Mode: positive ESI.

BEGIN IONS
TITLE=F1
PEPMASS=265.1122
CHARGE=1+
247.1688 6
247.1313 8
247.0952 4
233.1521 5
233.1154 5
233.0793 2
229.1211 2
223.1318 3
223.1105 2
219.1373 7
219.1004 5
205.1584 6
205.1214 10
205.0844 6
201.1279 4
191.1413 3
191.1057 5
191.0695 4
187.1469 3
187.1108 4
177.1268 3
177.0900 3
173.1319 3
159.1158 3
149.0952 3
144.0471 26 C6H10NOS+
135.0800 3
122.0707 100 C6H8N3+
END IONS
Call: Best ion formula, uncertain: C12H17N4OS+. Likely class: Diazines. Elutes at 35 s.

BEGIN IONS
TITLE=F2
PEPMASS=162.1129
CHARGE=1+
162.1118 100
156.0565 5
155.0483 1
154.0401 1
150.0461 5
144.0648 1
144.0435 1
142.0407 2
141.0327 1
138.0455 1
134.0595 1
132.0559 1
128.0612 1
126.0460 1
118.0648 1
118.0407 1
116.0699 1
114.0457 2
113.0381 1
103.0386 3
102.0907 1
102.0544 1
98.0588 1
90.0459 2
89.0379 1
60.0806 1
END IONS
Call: Best ion formula, uncertain: C7H16NO3+. A better scan would help confirm this. Elutes at 37 s.

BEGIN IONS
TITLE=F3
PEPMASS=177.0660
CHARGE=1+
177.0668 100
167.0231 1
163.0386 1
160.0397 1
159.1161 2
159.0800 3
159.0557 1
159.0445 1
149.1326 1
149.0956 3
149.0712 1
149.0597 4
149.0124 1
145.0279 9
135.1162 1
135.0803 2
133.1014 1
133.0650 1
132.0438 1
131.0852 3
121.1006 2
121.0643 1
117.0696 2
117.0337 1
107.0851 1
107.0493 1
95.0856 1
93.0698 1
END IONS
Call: Mass differences fit H2O to 159.0557, CO to 149.0712, CH3NO to 132.0438. Small ions: 121.0643 C8H9O+, 95.0856 C7H11+, 93.0698 C7H9+. Elutes at 50 s.

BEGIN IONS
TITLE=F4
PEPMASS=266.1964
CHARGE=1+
266.1952 100 C12H28NO5+ precursor
249.1218 1
249.0008 1
248.1855 3 C12H26NO4+ loss of H2O
248.1280 1
248.0876 1
248.0540 1
222.0746 2
220.1074 1
220.0957 1
220.0589 1
206.0802 1
204.1592 1
202.0853 1
190.1431 33 C9H20NO3+ loss of C3H8O2
178.0855 1
166.0855 1
166.0490 1
164.0700 1
146.1169 2 C7H16NO2+
136.0613 1
132.1014 1
114.0907 1
101.0588 1
70.0646 1
END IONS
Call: Best ion formula, uncertain: C12H28NO5+. Another ion of the same compound would help confirm this. Elutes at 62 s.

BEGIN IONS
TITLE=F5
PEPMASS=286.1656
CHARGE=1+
286.1647 62 C14H24NO5+ precursor
268.1539 3
228.1221 1
226.1430 100 C12H20NO3+ loss of C2H4O2
186.1119 2
183.1486 3
126.0908 3
70.0647 2
END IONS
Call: Ion formula C14H24NO5+; adduct and structure open. A better scan would help confirm this. Elutes at 78 s.

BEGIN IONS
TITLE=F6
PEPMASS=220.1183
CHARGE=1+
220.1157 100 C9H18NO5+ precursor
210.0743 4
202.1073 58 C9H16NO4+ loss of H2O
202.0875 8
202.0486 10
192.0993 8
192.0642 15
184.0963 39 C9H14NO3+ loss of 2 H2O
178.0866 4
174.1124 5 C8H16NO3+ loss of CH2O2
174.0911 5
174.0553 5
160.0971 4 C7H14NO3+ loss of C2H4O2
160.0746 7
156.1015 5 C8H14NO2+ loss of CH2O2 + H2O
146.0600 4
142.0863 6 C7H12NO2+ loss of C2H6O3
136.0613 6
134.0703 4
126.0434 4
124.0755 5 C7H10NO+ loss of C2H8O4
116.0339 19 C4H6NO3+
103.0748 6 C5H11O2+
101.0596 5 C5H9O2+
90.0545 81 C3H8NO2+
85.0647 5 C5H9O+
72.0443 4 C3H6NO+
END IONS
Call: [M+H]+ of C9H17NO5, probably pantothenic acid, CC(C)(CO)C(O)C(=O)NCCC(=O)O. Elutes at 97 s.
Possible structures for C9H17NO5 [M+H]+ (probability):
- pantothenic acid, CC(C)(CO)C(O)C(=O)NCCC(=O)O, p=0.80
- something else, p=0.20

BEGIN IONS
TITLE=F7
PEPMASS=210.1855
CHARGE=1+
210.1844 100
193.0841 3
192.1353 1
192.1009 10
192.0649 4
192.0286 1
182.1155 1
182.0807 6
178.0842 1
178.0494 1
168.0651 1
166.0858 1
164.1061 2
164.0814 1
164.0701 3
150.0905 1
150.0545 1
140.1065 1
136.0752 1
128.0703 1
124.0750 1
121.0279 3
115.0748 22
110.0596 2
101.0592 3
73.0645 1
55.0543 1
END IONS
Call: Small ions: 110.0596 C6H8NO+, 73.0645 C4H9O+. Elutes at 108 s.

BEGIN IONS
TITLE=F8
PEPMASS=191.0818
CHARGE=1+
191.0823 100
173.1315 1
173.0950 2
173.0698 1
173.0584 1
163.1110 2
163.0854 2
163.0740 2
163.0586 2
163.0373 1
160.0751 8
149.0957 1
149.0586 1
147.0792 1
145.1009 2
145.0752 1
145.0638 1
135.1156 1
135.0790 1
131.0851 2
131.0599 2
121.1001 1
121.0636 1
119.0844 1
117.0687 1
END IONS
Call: Mass differences fit H2O to 173.0698, CO to 163.0854, CH2O2 to 145.0752, C2H4O2 to 131.0599. Small ions: 145.0752 C9H9N2+, 145.0638 C10H9O+, 131.0599 C8H7N2+. Elutes at 110 s.

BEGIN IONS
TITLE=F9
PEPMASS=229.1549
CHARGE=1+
229.1547 100 C11H21N2O3+ precursor
212.1287 1
211.1484 2
211.1083 3
211.0766 1
201.1263 2
201.0910 1
201.0661 2
197.0915 2
187.1478 1
187.1110 2
183.1485 9 C10H19N2O+ loss of CH2O2
183.1140 2
183.0784 1
179.0824 1
169.0996 1
145.1010 1
141.0740 1
140.0706 1
130.0860 1
126.0915 1
121.0642 2 C8H9O+
116.0701 3 C5H10NO2+
115.0748 2 C6H11O2+
101.0598 1 C5H9O2+
86.0966 1 C5H12N+
84.0803 2 C5H10N+
70.0647 32 C4H8N+
END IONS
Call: Likely formula C11H20N2O3 ([M+H]+, ion C11H21N2O3+). Likely class: Carboxylic acids and derivatives. Elutes at 112 s.
Possible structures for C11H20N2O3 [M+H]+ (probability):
- Pro-ile, CCC(C)C(NC(=O)C1CCCN1)C(=O)O, p=0.19
- something else, p=0.81

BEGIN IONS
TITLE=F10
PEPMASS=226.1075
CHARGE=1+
226.1064 100 C11H16NO4+ precursor
208.1691 2
208.1309 1
208.0952 2 C11H14NO3+ loss of H2O
208.0606 2
194.0947 1
194.0782 1
180.1009 1 C10H14NO2+ loss of CH2O2
180.0643 1 C9H10NO3+ loss of C2H6O
168.1378 1
166.0861 1 C9H12NO2+ loss of C2H4O2
166.0498 1
152.0702 3 C8H10NO2+ loss of C3H6O2
140.0701 1 C7H10NO2+ loss of C4H6O2
133.0314 11
126.0545 15 C6H8NO2+
101.0592 6 C5H9O2+
94.0646 1 C6H8N+
END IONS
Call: Likely formula C11H15NO4 ([M+H]+, ion C11H16NO4+). Elutes at 124 s.
Possible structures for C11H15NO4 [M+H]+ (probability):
- 5-(3-hydroxy-2-methyl-4-oxo-1-pyridinyl)pentanoic acid, Cc1c(O)c(=O)ccn1CCCCC(=O)O, p=0.13
- ethyl 3-(3-hydroxy-2-methyl-4-oxo-1-pyridinyl)propanoate, CCOC(=O)CCn1ccc(=O)c(O)c1C, p=0.07
- Cc1c(O)c(=O)ccn1C1CCC(CO)O1, p=0.04
- something else, p=0.76

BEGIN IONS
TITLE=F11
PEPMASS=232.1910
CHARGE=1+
232.1901 100 C12H26NO3+ precursor
215.1478 1
214.1805 1
214.1444 2
214.1238 1
214.0847 3
214.0472 1
204.0992 1
204.0649 6
196.1337 1
186.1483 1 C10H20NO2+ loss of C2H6O
186.0895 1
173.0819 1
172.1328 12 C9H18NO2+ loss of C3H8O
172.0968 1
172.0398 1
171.1387 1
170.1534 2 C10H20NO+ loss of C2H6O2
158.1175 2 C8H16NO2+ loss of C4H10O
150.1122 10 C6H16NO3+ loss of C6H10
144.1005 1 C7H14NO2+ loss of C5H12O
132.1020 1 C6H14NO2+
130.0859 1 C6H12NO2+
115.0750 3 C6H11O2+
101.0596 1 C5H9O2+
99.0438 1 C5H7O2+
88.0752 4 C4H10NO+
85.0283 1 C4H5O2+
END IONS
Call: Likely formula C12H25NO3 ([M+H]+, ion C12H26NO3+). Elutes at 125 s.

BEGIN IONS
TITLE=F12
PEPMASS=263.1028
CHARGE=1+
263.1022 100 C13H15N2O4+ precursor
246.1123 1
246.0743 2 C13H12NO4+ loss of NH3
245.1533 1
245.1292 7
245.0908 8 C13H13N2O3+ loss of H2O
245.0583 1
235.1070 13 C12H15N2O3+ loss of CO
235.0701 1 C11H11N2O4+ loss of C2H4
231.1126 6
219.1134 1
219.0758 1 C11H11N2O3+ loss of C2H4O
217.1333 1
217.0967 4 C12H13N2O2+ loss of CH2O2
203.1434 2
203.1047 2
203.0822 2
189.1629 1
189.1254 1
177.0649 1 C9H9N2O2+ loss of C4H6O2
163.0741 1 C10H11O2+
163.0495 3 C8H7N2O2+
157.0591 1
146.0592 1 C9H8NO+
135.0799 1 C9H11O+
132.0800 1 C9H10N+
101.0592 1 C5H9O2+
86.0956 1
END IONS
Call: Best ion formula, uncertain: C13H15N2O4+. Elutes at 129 s.

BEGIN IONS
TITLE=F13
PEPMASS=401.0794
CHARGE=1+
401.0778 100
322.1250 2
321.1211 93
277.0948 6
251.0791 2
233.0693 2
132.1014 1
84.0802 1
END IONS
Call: Mass differences fit SO3 to 321.1211. Elutes at 136 s.

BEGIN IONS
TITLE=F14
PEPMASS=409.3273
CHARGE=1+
409.3253 13 C20H45N2O6+ precursor
290.1579 1
276.2163 24 C14H30NO4+
276.1430 2
219.1782 3
218.1746 100 C11H24NO3+
160.1328 23 C8H18NO2+
142.1225 2
END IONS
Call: Likely formula C20H44N2O6 ([M+H]+, ion C20H45N2O6+). Elutes at 144 s.
Possible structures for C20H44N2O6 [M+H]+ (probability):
- CC(O)COC(C)CN(CCN(CC(C)O)CC(C)OCC(C)O)CC(C)O (in silico), p=0.10
- something else, p=0.90

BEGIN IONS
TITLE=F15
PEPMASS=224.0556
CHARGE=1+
224.0550 86 C10H10NO5+ precursor
207.1130 2
206.1524 3
206.1169 22
206.0801 8
206.0448 2
196.0964 44
192.1001 2
192.0649 7
188.1073 1
182.0806 2
182.0368 2
180.0649 3
178.1205 1
178.0855 5
164.1066 1
164.0701 7
156.0287 100 C6H6NO4+ loss of C4H4O
150.0907 1
146.0960 1
138.0181 31 C6H4NO3+ loss of C4H6O2
137.0341 1
124.0754 3
115.0749 2
101.0592 3
87.0436 68 C4H7O2+
END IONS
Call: Best ion formula, uncertain: C10H10NO5+. Another ion of the same compound would help confirm this. Elutes at 149 s.

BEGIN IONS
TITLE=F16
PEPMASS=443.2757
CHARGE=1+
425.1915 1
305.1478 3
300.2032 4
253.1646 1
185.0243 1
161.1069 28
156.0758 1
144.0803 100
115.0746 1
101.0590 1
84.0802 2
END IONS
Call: Candidate ion formulas, none certain: C22H39N2O7+ (score 0.70, explains 78%). If right, neutral C22H38N2O7, [M+H]+. Under C22H39N2O7+: main product ions: 161.1069 C10H13N2+, 144.0803 C10H10N+. Elutes at 158 s.

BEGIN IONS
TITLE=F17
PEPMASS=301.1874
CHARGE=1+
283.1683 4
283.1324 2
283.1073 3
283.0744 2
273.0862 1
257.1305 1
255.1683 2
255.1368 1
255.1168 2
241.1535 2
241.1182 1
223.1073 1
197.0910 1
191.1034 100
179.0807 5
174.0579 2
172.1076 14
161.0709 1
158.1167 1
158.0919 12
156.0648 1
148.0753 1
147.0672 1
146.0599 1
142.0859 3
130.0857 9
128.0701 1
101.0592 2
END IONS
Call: Small ions: 172.1076 C7H14N3O2+, 158.0919 C6H12N3O2+, 130.0857 C6H12NO2+. Elutes at 171 s.

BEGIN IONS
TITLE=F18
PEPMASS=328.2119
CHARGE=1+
328.2120 51 C17H30NO5+ precursor
311.1964 2
256.1203 3
241.0972 1
166.0939 6
165.0906 33 C10H13O2+
164.1280 1
162.1122 1
150.0992 1
149.0956 5 C10H13O+
148.0833 18
147.0800 100 C10H11O+
119.0850 2
115.0750 1
107.0487 7 C7H7O+
END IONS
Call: Best ion formula, uncertain: C17H30NO5+. Another ion of the same compound would help confirm this. Elutes at 204 s.

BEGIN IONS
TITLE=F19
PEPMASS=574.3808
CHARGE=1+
437.2039 2
419.9893 2
212.1275 1
208.0959 2
195.0766 2
177.1125 4
170.1529 1
160.1326 100 C8H18NO2+
157.0723 1
143.1062 51 C8H15O2+
141.9737 2
133.0856 14 C6H13O3+
131.9893 2
129.1294 2
127.1446 2
110.1467 2
89.0591 12 C4H9O2+
62.0596 3
END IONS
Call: Best ion formula, uncertain: C26H56NO12+. Elutes at 208 s.

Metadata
Source given for the study: environmental samples
MS platform: LTQ Orbitrap Elite
Study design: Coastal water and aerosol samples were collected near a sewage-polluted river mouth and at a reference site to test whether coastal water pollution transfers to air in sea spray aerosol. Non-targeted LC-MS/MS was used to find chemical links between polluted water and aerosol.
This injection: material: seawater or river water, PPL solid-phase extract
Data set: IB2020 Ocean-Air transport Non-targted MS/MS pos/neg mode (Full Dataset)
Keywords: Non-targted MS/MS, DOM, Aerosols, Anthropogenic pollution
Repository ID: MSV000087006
